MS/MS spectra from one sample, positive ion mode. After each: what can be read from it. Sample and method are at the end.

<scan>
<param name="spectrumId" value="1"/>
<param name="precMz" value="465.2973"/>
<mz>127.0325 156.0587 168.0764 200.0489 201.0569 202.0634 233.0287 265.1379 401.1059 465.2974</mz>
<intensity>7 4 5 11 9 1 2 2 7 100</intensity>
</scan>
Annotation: No confident match or formula. It comes off at 5.9 min.

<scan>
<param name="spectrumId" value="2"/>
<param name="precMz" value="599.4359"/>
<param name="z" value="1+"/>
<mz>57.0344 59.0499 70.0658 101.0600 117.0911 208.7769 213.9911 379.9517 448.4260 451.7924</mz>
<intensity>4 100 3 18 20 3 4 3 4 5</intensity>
<assignment>"C3H5O+" "C3H7O+" "" "C5H9O2+" "C6H13O2+" "" "" "" "" ""</assignment>
</scan>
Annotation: [M+H]+ of C30H62O11; a weak lead is CC(O)COC(C)COC(C)COC(C)COC(C)COCC(C)OCC(C)OCC(C)OCC(C)OCC(C)O or something close to it. Class: Organooxygen compounds. It comes off at 6.0 min.
Chance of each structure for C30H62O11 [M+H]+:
- PPG (10), CC(O)COC(C)COC(C)COC(C)COC(C)COC(C)COC(C)COC(C)COC(C)COC(C)CO, p=0.30
- CC(O)COC(C)COC(C)COC(C)COC(C)COCC(C)OCC(C)OCC(C)OCC(C)OCC(C)O, p=0.13
- not listed, p=0.57

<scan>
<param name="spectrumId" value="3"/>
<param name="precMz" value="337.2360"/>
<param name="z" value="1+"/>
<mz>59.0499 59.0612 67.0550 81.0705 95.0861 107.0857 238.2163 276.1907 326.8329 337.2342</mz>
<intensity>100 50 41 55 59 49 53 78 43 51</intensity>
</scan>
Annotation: Low-mass fragments fit 107.0857 C8H11+, 95.0861 C7H11+, 81.0705 C6H9+, 67.0550 C5H7+. It comes off at 6.3 min.

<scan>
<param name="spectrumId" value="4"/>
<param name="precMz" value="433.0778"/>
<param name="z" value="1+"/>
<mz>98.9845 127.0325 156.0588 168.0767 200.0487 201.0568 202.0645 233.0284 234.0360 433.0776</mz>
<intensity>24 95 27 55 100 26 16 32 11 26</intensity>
<assignment>"" "C5H7N2S+" "C6H10N3S+" "C7H10N3O2+" "C7H10N3O2S+" "" "C7H12N3O2S+" "" "" "precursor"</assignment>
</scan>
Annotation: C14H21N6O4S3+; most likely C14H20N6O4S3 as [M+H]+. No structure assigned. It comes off at 6.4 min.
Chance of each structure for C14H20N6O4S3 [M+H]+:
- Cn1cnc(SSSc2ncn(C)c2CC(N)C(=O)O)c1CC(N)C(=O)O (in silico), p=0.19
- not listed, p=0.81

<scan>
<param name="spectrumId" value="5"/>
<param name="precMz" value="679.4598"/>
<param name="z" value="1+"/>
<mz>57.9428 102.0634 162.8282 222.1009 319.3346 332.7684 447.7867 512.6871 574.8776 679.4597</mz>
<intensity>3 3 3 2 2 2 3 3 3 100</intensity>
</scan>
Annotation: Ion formula C33H68NaO12+; adduct and structure open. Another ion of the same compound would help confirm this. It comes off at 6.6 min.

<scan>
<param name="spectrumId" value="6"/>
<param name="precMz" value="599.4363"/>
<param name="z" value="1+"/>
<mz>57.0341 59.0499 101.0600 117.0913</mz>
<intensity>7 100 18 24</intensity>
<assignment>"C3H5O+" "C3H7O+" "C5H9O2+" "C6H13O2+"</assignment>
</scan>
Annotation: [M+H]+ of C30H62O11; a weak lead is CC(O)COC(C)COC(C)COC(C)COC(C)COCC(C)OCC(C)OCC(C)OCC(C)OCC(C)O or something close to it. Class: Organooxygen compounds. It comes off at 6.9 min.
Chance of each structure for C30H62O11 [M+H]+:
- PPG (10), CC(O)COC(C)COC(C)COC(C)COC(C)COC(C)COC(C)COC(C)COC(C)COC(C)CO, p=0.30
- CC(O)COC(C)COC(C)COC(C)COC(C)COCC(C)OCC(C)OCC(C)OCC(C)OCC(C)O, p=0.13
- not listed, p=0.57

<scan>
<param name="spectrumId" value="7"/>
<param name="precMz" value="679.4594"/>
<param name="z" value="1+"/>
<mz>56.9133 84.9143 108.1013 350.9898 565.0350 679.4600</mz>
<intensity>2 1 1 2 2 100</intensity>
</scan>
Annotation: Ion formula C33H68NaO12+; adduct and structure open. Another ion of the same compound would help confirm this. It comes off at 7.2 min.

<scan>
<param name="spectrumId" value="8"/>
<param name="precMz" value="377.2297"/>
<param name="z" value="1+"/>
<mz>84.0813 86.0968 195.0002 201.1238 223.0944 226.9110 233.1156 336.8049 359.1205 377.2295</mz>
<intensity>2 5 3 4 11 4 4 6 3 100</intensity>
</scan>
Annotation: Low-mass fragments fit 86.0968 C5H12N+, 84.0813 C5H10N+. Often a marker: 86.0968 (leucine or isoleucine immonium), 84.0813 (lysine or pipecolate immonium); isomers are possible. It comes off at 7.3 min.

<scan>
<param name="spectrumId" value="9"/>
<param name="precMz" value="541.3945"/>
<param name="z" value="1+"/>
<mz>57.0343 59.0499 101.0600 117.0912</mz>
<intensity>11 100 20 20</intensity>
<assignment>"C3H5O+" "C3H7O+" "C5H9O2+" "C6H13O2+"</assignment>
</scan>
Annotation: [M+H]+ of C27H56O10, probably PPG (9), CC(O)COC(C)COC(C)COC(C)COC(C)COC(C)COC(C)COC(C)COC(C)CO. It comes off at 7.4 min.
Chance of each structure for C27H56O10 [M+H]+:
- PPG (9), CC(O)COC(C)COC(C)COC(C)COC(C)COC(C)COC(C)COC(C)COC(C)CO, p=0.71
- not listed, p=0.29

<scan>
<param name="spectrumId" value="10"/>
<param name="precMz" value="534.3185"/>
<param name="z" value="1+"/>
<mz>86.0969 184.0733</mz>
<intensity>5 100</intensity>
<assignment>"C5H12N+" "C5H15NO4P+"</assignment>
</scan>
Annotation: Likely the lipid PC 18:2 (C26H48NO8P, [M+H]+). It comes off at 7.5 min.

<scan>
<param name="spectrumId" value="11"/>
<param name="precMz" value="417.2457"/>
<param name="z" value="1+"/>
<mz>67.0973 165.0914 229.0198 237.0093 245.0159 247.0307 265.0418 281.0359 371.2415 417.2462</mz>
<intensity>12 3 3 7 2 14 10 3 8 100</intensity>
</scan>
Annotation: Losses from the precursor: CH2O2 to 371.2415. It comes off at 7.7 min.

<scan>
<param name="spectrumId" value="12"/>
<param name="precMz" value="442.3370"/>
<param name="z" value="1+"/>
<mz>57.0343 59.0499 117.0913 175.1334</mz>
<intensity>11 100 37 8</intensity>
<assignment>"C3H5O+" "C3H7O+" "C6H13O2+" "C9H19O3+"</assignment>
</scan>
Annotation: [M+NH4]+ of C21H44O8, probably PPG (7), CC(O)COC(C)COC(C)COC(C)COC(C)COC(C)COC(C)CO. It comes off at 7.7 min.
Chance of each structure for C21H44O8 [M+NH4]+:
- PPG (7), CC(O)COC(C)COC(C)COC(C)COC(C)COC(C)COC(C)CO, p=0.84
- CC(O)COCC(C)OCC(C)OCC(C)OCC(C)OCC(C)OCC(C)O, p=0.03
- not listed, p=0.13

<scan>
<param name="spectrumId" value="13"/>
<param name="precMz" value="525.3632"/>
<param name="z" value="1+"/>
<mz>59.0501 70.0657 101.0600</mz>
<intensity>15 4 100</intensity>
<assignment>"C3H7O+" "" "C5H9O2+"</assignment>
</scan>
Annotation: Tentative composition C26H53O10+. This scan alone may not settle the call. It comes off at 8.0 min.

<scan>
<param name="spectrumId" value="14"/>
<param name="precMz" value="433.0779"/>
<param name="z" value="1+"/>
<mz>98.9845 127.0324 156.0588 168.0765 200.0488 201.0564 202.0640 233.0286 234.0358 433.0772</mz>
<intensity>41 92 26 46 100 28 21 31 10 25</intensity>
<assignment>"" "C5H7N2S+" "C6H10N3S+" "C7H10N3O2+" "C7H10N3O2S+" "" "" "" "" "precursor"</assignment>
</scan>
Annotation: C14H21N6O4S3+; most likely C14H20N6O4S3 as [M+H]+. No structure assigned. It comes off at 8.2 min.
Chance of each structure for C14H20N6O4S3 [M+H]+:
- Cn1cnc(SSSc2ncn(C)c2CC(N)C(=O)O)c1CC(N)C(=O)O (in silico), p=0.19
- not listed, p=0.81

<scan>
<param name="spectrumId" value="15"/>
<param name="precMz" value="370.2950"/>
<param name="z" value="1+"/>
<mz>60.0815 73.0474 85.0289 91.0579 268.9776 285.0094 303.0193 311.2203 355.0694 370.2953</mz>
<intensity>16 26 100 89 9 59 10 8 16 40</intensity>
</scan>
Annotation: Tentatively the lipid CAR 14:1 (C21H40NO4, [M]+). Some main peaks are unassigned, so the spectrum may be mixed. It comes off at 8.6 min.

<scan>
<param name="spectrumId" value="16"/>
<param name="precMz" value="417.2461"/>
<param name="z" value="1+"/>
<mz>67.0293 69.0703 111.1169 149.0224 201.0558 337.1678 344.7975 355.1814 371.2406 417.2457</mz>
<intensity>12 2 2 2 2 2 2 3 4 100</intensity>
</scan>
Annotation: Low-mass fragments fit 111.1169 C8H15+, 69.0703 C5H9+, 67.0293 C3H3N2+. Ranked ion formulas (unconfirmed): C17H33N6O6+ 0.15. It comes off at 8.9 min.

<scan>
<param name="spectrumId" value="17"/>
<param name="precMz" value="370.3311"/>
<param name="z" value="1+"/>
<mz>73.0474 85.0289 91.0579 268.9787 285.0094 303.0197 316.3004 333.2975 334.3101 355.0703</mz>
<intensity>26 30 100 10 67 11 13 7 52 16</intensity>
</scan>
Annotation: Tentative composition C22H44NO3+. Some main peaks are unassigned, so the spectrum may be mixed. It comes off at 9.0 min.

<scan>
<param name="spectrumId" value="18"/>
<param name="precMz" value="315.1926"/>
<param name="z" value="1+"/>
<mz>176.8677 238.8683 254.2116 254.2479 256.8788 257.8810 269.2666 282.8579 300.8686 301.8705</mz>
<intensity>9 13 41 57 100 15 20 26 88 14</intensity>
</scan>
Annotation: Unknown. It comes off at 9.0 min.

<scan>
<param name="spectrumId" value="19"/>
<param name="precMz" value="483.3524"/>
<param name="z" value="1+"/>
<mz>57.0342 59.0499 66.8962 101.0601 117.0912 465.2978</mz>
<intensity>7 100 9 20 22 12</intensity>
<assignment>"C3H5O+" "C3H7O+" "" "C5H9O2+" "C6H13O2+" ""</assignment>
</scan>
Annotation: Tentatively PPG (8), CC(O)COC(C)COC(C)COC(C)COC(C)COC(C)COC(C)COC(C)CO (C24H50O9, [M+H]+). Class: Organooxygen compounds. It comes off at 9.3 min.
Chance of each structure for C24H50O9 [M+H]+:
- PPG (8), CC(O)COC(C)COC(C)COC(C)COC(C)COC(C)COC(C)COC(C)CO, p=0.58
- not listed, p=0.42

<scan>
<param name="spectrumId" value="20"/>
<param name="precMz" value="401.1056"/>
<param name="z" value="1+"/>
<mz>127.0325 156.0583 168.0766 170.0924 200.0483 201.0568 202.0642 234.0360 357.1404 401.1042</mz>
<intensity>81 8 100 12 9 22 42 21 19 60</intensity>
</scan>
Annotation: Low-mass fragments fit 170.0924 C7H12N3O2+, 168.0766 C7H10N3O2+. It comes off at 9.4 min.

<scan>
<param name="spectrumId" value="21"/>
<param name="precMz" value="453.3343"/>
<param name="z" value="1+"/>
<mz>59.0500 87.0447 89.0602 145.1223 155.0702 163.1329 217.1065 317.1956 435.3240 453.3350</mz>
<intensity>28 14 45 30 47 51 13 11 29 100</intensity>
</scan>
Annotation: Losses from the precursor: H2O to 435.3240. Ranked ion formulas (unconfirmed): C23H50O6P+ 0.82. If right, neutral C23H49O6P, [M+H]+. If C23H50O6P+: fragments: 435.3240 C23H48O5P+, 163.1329 C8H19O3+, 155.0702 C8H11O3+, 145.1223 C8H17O2+, 87.0447 C4H7O2+, 59.0500 C3H7O+. It comes off at 9.6 min.

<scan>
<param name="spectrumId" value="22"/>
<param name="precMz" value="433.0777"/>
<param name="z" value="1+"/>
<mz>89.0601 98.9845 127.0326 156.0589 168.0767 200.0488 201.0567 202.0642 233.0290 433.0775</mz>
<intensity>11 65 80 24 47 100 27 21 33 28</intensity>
<assignment>"" "" "C5H7N2S+" "C6H10N3S+" "C7H10N3O2+" "C7H10N3O2S+" "" "C7H12N3O2S+" "" "precursor"</assignment>
</scan>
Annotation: C14H21N6O4S3+; most likely C14H20N6O4S3 as [M+H]+. No structure assigned. It comes off at 9.6 min.
Chance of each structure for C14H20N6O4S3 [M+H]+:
- Cn1cnc(SSSc2ncn(C)c2CC(N)C(=O)O)c1CC(N)C(=O)O (in silico), p=0.19
- not listed, p=0.81

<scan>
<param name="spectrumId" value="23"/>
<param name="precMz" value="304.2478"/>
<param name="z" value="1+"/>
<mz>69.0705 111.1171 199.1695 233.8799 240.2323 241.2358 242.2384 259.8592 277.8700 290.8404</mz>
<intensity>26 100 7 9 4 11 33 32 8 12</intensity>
<assignment>"C5H9+" "C8H15+ (C8H19NO4 lost)" "C12H23O2+ (C4H11NO2 lost)" "" "C15H30NO+ (CH2O2 + H2O lost)" "" "" "" "" ""</assignment>
</scan>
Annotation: Tentatively 2,2,4-Trimethyl-1,3-pentadienol diisobutyrate, CC(C)C(=O)OCC(C)(C)C(OC(=O)C(C)C)C(C)C (C16H30O4, [M+NH4]+). It comes off at 9.7 min.
Chance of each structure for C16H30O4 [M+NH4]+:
- 2,2,4-Trimethyl-1,3-pentadienol diisobutyrate, CC(C)C(=O)OCC(C)(C)C(OC(=O)C(C)C)C(C)C, p=0.69
- (3-butanoyloxy-2,2,4-trimethylpentyl) butanoate, CCCC(=O)OCC(C)(C)C(OC(=O)CCC)C(C)C, p=0.05
- not listed, p=0.26

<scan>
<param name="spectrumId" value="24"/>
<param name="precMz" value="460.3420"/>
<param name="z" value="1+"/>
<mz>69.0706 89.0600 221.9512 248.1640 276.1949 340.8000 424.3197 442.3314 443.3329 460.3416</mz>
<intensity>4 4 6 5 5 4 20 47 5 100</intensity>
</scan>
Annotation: Low-mass fragments fit 89.0600 C4H9O2+, 69.0706 C5H9+. It comes off at 9.7 min.

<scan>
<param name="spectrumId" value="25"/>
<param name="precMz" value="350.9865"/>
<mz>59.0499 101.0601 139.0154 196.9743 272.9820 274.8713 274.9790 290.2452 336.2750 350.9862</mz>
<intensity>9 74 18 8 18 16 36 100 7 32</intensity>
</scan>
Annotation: Low-mass fragments fit 101.0601 C5H9O2+, 59.0499 C3H7O+. It comes off at 9.8 min.

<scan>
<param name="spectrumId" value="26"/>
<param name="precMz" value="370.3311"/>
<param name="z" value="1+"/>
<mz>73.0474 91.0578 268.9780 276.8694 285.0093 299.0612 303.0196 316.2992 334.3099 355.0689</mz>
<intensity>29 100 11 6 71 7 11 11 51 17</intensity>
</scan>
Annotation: Tentative composition C22H44NO3+. Some main peaks are unassigned, so the spectrum may be mixed. It comes off at 10.0 min.

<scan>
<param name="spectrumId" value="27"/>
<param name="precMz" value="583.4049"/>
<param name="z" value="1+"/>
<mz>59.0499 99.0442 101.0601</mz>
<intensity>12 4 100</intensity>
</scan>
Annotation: Low-mass fragments fit 101.0601 C5H9O2+, 59.0499 C3H7O+. It comes off at 10.0 min.

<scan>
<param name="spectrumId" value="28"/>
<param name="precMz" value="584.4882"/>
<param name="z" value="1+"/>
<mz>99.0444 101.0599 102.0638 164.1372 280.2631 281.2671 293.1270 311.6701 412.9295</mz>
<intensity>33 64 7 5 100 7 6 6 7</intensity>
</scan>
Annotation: Low-mass fragments fit 101.0599 C5H9O2+, 99.0444 C5H7O2+. It comes off at 10.1 min.

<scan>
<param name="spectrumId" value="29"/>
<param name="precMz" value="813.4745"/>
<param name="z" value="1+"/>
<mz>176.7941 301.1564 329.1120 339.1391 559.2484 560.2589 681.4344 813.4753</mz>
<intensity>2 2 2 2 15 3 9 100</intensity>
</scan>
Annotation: Tentative composition C44H70NaO12+. It comes off at 10.5 min.

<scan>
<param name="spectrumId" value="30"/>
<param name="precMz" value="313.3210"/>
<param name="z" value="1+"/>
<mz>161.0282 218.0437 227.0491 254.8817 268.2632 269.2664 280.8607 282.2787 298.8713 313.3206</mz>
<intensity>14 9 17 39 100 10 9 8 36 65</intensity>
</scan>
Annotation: Tentative composition C19H41N2O+. It comes off at 10.7 min.

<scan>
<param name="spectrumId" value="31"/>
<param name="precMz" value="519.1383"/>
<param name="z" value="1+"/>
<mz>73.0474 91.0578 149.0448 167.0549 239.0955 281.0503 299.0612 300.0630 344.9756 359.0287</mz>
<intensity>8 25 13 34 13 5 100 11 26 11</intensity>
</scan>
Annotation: Reads as siloxane background ion. It comes off at 11.0 min.

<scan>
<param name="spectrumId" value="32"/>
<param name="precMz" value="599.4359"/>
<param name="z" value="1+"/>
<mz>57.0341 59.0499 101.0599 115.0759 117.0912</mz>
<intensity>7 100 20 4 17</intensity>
<assignment>"C3H5O+" "C3H7O+" "C5H9O2+" "" "C6H13O2+"</assignment>
</scan>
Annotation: [M+H]+ of C30H62O11; a weak lead is CC(O)COC(C)COC(C)COC(C)COC(C)COCC(C)OCC(C)OCC(C)OCC(C)OCC(C)O or something close to it. Class: Organooxygen compounds. It comes off at 11.2 min.
Chance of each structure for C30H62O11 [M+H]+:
- PPG (10), CC(O)COC(C)COC(C)COC(C)COC(C)COC(C)COC(C)COC(C)COC(C)COC(C)CO, p=0.30
- CC(O)COC(C)COC(C)COC(C)COC(C)COCC(C)OCC(C)OCC(C)OCC(C)OCC(C)O, p=0.13
- not listed, p=0.57

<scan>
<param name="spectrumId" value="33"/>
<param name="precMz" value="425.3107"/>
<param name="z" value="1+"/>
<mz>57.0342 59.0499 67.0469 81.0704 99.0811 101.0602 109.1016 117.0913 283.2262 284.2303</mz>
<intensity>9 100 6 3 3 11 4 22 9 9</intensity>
<assignment>"C3H5O+" "C3H7O+" "" "" "" "C5H9O2+" "" "C6H13O2+" "" ""</assignment>
</scan>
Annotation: [M+H]+ of C21H44O8, probably PPG (7), CC(O)COC(C)COC(C)COC(C)COC(C)COC(C)COC(C)CO. Class: Organooxygen compounds. It comes off at 11.3 min.
Chance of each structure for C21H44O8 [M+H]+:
- PPG (7), CC(O)COC(C)COC(C)COC(C)COC(C)COC(C)COC(C)CO, p=0.71
- not listed, p=0.29

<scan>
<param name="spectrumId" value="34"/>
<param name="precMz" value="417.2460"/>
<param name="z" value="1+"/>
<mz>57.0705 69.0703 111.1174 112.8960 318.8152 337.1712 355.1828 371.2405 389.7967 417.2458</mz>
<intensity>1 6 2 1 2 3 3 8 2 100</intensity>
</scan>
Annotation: Low-mass fragments fit 111.1174 C8H15+, 69.0703 C5H9+, 57.0705 C4H9+. It comes off at 11.5 min.

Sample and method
Organism or sample type: Bathymodiolus azoricus
Instrument: Q Exactive
Preparation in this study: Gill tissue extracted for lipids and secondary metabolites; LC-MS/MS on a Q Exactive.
Material: gill tissue
Data set: Bathymodiolus comp
Tags: metabolomics
